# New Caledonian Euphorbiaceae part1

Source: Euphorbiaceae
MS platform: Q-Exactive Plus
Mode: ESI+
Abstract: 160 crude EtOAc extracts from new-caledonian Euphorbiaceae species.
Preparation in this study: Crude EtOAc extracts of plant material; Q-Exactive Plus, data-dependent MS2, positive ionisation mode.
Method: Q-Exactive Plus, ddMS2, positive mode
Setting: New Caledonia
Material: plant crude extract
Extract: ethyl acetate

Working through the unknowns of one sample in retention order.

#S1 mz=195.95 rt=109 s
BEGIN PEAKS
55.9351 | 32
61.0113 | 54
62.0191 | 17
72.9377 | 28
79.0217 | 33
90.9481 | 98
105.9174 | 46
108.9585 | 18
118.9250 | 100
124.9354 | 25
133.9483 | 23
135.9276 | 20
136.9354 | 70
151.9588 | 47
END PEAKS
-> Likely inorganic or metal-containing ion. Confidence 0.80.

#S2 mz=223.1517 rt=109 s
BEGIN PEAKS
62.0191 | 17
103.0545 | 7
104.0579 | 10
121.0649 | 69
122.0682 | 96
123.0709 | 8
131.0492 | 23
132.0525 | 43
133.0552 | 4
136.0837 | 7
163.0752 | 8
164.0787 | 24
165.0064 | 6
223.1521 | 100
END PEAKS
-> Ion formula C13H20NO2+; adduct and structure open. The selected precursor is its M+1 isotope peak.

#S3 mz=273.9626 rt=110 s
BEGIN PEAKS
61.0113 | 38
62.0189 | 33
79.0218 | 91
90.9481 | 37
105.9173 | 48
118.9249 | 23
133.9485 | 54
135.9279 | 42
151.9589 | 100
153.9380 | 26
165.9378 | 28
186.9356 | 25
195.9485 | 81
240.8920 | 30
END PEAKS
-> Likely inorganic or metal-containing ion. Confidence 0.80.

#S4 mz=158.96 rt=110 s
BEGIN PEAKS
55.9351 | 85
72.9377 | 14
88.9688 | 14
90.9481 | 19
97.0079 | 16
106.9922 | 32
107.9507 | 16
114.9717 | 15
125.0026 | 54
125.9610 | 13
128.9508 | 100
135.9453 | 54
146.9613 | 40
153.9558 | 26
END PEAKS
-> Likely inorganic or metal-containing ion. Confidence 0.80.

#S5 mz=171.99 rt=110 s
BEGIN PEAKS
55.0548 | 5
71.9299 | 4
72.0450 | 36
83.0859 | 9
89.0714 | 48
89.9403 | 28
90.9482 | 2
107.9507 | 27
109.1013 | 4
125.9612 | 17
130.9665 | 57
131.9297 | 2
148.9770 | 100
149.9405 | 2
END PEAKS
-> Likely inorganic or metal-containing ion. Confidence 0.80.

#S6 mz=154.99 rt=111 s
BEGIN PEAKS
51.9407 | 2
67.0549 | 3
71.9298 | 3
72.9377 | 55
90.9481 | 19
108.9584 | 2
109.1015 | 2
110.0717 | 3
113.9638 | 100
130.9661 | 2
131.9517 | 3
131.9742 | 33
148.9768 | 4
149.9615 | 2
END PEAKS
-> Likely inorganic or metal-containing ion. Confidence 0.80.

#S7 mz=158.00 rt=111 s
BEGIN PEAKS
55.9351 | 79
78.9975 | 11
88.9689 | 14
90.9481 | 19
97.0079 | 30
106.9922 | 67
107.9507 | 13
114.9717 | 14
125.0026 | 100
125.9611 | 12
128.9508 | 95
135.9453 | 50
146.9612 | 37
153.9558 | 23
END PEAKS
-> Likely inorganic or metal-containing ion. Confidence 0.80.

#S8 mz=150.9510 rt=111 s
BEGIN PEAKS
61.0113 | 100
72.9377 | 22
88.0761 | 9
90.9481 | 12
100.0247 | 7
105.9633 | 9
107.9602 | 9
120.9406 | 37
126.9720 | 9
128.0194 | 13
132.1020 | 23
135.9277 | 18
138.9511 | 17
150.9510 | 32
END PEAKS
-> Unassigned.

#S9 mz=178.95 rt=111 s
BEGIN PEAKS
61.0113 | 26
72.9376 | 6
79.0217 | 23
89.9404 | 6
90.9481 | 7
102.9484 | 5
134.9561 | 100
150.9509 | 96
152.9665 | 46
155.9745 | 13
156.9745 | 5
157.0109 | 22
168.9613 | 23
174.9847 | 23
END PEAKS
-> Likely inorganic or metal-containing ion. Confidence 0.80.

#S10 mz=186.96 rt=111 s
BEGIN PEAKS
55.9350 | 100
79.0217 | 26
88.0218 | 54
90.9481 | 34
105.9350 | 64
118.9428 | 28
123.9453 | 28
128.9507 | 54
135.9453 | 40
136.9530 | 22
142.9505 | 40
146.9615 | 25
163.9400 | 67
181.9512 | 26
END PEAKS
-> Likely inorganic or metal-containing ion. Confidence 0.80.

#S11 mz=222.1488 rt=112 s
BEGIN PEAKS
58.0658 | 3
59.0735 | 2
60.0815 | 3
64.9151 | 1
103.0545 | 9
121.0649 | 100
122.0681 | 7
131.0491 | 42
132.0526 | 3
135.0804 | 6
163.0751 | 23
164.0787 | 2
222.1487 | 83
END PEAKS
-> By mass alone: 135.0804 C9H11O+, 121.0649 C8H9O+, 103.0545 C8H7+.

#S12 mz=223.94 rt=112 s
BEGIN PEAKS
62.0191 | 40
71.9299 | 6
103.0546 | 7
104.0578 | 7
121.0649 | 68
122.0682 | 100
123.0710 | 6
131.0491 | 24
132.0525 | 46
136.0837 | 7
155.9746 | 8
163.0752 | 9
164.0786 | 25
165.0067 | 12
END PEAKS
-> Likely inorganic or metal-containing ion. A better scan would help confirm this. Confidence 0.78.

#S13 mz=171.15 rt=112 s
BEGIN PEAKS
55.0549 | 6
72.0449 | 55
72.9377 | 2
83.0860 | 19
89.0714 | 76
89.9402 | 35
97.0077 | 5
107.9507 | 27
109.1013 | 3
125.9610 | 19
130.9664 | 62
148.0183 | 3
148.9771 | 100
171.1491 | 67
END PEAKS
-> By mass alone: 89.0714 C3H9N2O+, 83.0860 C6H11+, 72.0449 C3H6NO+.

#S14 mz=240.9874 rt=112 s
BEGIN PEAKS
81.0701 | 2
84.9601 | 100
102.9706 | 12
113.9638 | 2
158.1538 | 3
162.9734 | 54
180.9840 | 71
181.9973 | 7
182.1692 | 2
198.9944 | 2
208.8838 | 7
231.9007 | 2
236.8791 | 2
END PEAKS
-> Likely inorganic or metal-containing ion. Confidence 0.80.

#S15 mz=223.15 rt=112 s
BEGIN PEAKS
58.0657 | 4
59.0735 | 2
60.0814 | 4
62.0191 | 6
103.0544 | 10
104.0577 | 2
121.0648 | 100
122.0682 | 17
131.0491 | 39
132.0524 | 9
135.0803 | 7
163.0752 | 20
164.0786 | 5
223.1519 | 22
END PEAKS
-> By mass alone: 103.0544 C8H7+.
